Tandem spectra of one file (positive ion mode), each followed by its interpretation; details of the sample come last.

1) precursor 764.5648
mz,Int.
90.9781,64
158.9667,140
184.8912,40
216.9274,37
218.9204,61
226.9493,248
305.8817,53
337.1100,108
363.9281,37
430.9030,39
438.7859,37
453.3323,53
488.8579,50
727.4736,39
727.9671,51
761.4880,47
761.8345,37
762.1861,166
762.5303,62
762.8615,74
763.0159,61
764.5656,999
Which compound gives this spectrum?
Tentative composition C42H79NNaO9+. Another ion of the same compound would help confirm this. tR 9.0 min.

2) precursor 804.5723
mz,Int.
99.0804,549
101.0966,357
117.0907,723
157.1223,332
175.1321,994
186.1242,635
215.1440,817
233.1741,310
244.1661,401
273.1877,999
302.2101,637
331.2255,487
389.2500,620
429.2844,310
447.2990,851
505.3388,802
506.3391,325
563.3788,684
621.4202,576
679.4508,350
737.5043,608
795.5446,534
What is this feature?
Small ions: 157.1223 C9H17O2+, 101.0966 C6H13O+, 99.0804 C6H11O+. tR 8.7 min.

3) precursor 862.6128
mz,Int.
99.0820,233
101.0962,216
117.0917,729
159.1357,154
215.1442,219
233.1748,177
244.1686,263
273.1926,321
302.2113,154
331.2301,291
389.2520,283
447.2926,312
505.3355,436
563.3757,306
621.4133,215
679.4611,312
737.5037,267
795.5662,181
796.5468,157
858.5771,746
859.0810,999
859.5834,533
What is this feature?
Small ions: 117.0917 C6H13O2+, 101.0962 C6H13O+. tR 9.1 min.

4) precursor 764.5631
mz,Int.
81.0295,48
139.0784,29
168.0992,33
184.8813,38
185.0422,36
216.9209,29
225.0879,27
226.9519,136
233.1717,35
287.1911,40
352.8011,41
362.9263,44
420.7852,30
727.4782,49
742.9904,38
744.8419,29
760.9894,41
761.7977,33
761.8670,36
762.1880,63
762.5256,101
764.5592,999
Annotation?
Composition C42H79NNaO9+; not identified further. Another ion of the same compound would help confirm this. tR 9.0 min.

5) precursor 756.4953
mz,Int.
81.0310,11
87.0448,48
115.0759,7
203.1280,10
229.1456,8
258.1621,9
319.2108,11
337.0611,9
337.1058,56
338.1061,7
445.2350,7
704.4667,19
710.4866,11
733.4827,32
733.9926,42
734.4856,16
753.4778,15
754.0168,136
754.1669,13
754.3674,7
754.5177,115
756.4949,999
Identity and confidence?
Small ions: 115.0759 C6H11O2+, 87.0448 C4H7O2+. tR 8.7 min.

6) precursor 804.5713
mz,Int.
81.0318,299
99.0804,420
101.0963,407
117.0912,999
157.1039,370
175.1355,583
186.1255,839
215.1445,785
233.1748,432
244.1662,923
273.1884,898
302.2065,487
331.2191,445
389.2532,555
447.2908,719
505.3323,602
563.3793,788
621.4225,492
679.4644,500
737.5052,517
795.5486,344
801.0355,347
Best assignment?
Small ions: 117.0912 C6H13O2+, 101.0963 C6H13O+. tR 8.7 min.

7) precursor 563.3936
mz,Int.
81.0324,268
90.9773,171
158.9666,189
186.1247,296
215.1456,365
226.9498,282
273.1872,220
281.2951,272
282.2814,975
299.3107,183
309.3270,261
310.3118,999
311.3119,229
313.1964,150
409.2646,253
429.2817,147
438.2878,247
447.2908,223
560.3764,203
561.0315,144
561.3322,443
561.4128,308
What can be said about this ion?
Unknown. tR 8.9 min.

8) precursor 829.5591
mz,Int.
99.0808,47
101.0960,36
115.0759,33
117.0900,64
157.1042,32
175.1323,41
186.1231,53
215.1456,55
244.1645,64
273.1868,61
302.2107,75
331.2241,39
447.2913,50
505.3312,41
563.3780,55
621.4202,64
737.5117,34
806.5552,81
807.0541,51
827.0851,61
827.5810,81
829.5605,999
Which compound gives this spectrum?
Small ions: 115.0759 C6H11O2+, 101.0960 C6H13O+, 99.0808 C6H11O+. tR 9.0 min.

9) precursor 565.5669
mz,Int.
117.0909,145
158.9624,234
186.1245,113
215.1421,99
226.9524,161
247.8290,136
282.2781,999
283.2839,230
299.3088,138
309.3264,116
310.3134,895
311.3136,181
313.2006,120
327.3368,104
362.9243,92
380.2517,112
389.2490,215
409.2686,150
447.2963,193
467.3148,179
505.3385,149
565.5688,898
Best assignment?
Tentative composition C36H73N2O2+. tR 9.0 min.

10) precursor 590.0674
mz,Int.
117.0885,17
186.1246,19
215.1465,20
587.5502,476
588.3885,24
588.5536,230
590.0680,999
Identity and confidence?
Reads as inorganic or metal-containing ion. This scan alone may not settle the call. Confidence 0.78. tR 9.1 min.

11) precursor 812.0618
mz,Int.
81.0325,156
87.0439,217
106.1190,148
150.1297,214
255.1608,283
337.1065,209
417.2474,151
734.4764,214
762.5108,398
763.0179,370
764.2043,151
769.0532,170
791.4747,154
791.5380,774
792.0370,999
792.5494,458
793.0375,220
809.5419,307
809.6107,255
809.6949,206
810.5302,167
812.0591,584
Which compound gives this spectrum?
Neutral losses: HNCO to 769.0532. Small ions: 87.0439 C4H7O2+. tR 9.0 min.

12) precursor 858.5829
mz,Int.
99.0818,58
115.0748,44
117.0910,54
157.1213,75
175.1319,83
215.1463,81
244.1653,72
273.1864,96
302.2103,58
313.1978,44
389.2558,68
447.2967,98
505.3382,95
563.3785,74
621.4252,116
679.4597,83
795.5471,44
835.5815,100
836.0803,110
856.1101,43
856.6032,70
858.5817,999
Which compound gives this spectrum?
Small ions: 117.0910 C6H13O2+. tR 9.1 min.

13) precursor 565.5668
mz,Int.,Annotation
158.9636,150,
186.1211,83,
226.9500,326,
273.1895,83,
281.2937,183,C18H37N2+
282.2785,830,C18H36NO+
283.2829,142,
299.3087,158,
309.3321,102,
310.3108,973,C20H40NO+
311.3138,235,
327.3362,156,C20H43N2O+
351.2277,76,
362.9304,135,
371.2342,90,
389.2466,113,
409.2671,90,
447.2964,84,
487.3306,74,
505.3345,86,
563.3815,77,
565.5668,999,precursor
Annotation?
C36H73N2O2+; most likely C36H72N2O2 as [M+H]+. No structure assigned. Confidence 0.72. tR 9.0 min.
Ranked candidates for C36H72N2O2 [M+H]+: N-[2-(hexadecanoylamino)ethyl]octadecanamide, CCCCCCCCCCCCCCCCCC(=O)NCCNC(=O)CCCCCCCCCCCCCCC: 0.20; N-[4-(hexadecanoylamino)butyl]hexadecanamide, CCCCCCCCCCCCCCCC(=O)NCCCCNC(=O)CCCCCCCCCCCCCCC: 0.09; not listed: 0.71

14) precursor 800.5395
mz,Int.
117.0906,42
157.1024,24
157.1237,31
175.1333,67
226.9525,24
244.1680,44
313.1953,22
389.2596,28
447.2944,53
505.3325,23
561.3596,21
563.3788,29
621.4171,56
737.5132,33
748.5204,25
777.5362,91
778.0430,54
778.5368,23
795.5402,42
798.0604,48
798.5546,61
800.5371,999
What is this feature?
Tentative composition C43H79NO10P+. This scan alone may not settle the call. tR 8.8 min.

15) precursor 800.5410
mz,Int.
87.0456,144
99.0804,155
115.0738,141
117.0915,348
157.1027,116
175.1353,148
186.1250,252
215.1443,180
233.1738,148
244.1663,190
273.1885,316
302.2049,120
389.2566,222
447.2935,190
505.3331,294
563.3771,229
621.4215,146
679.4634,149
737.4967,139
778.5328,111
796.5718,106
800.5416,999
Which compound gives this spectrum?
Tentative composition C43H79NO10P+. This scan alone may not settle the call. tR 8.8 min.

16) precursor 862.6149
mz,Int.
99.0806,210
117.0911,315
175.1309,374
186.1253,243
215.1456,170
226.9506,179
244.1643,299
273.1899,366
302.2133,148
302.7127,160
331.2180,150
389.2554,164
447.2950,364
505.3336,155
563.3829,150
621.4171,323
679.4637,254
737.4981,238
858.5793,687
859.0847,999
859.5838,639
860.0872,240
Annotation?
Small ions: 117.0911 C6H13O2+, 99.0806 C6H11O+. tR 9.1 min.

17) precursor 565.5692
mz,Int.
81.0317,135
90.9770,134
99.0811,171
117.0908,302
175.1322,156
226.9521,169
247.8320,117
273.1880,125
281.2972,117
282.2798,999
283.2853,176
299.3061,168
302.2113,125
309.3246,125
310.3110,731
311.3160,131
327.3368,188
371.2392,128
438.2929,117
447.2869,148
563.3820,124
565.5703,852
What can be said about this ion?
Small ions: 99.0811 C6H11O+. Formula candidates: C36H73N2O2+ 0.12. tR 9.0 min.

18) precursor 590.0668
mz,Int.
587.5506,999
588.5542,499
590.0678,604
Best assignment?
Reads as inorganic or metal-containing ion. This scan alone may not settle the call. Confidence 0.78. tR 9.0 min.

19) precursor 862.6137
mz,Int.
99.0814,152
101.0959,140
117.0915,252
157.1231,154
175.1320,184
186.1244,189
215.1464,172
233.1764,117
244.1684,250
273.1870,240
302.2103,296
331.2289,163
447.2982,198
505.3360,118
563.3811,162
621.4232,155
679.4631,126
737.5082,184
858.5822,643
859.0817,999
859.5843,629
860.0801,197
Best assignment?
Small ions: 117.0915 C6H13O2+. tR 9.1 min.

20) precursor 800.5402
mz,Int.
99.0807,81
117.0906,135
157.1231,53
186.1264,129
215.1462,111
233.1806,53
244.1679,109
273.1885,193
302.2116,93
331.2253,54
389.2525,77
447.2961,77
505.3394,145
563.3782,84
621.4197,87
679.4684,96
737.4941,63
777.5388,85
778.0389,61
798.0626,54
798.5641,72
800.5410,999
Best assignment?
Tentative composition C43H79NO10P+. This scan alone may not settle the call. tR 8.8 min.

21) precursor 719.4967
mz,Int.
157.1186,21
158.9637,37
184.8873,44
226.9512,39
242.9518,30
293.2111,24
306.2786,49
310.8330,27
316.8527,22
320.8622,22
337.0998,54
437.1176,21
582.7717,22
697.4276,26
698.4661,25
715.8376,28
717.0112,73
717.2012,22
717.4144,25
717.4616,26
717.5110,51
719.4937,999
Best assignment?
Unknown. tR 8.9 min.

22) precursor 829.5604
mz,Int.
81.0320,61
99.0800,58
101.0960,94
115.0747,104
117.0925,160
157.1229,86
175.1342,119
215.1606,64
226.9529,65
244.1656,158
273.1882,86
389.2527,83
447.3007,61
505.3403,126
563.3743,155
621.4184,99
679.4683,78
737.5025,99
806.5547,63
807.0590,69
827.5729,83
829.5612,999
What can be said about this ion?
Small ions: 157.1229 C9H17O2+. tR 9.0 min.

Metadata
Organism or sample type: Homo sapiens
Acquired on: maXis
Run details: material: feces
Project: Danone fermentation study
Accession: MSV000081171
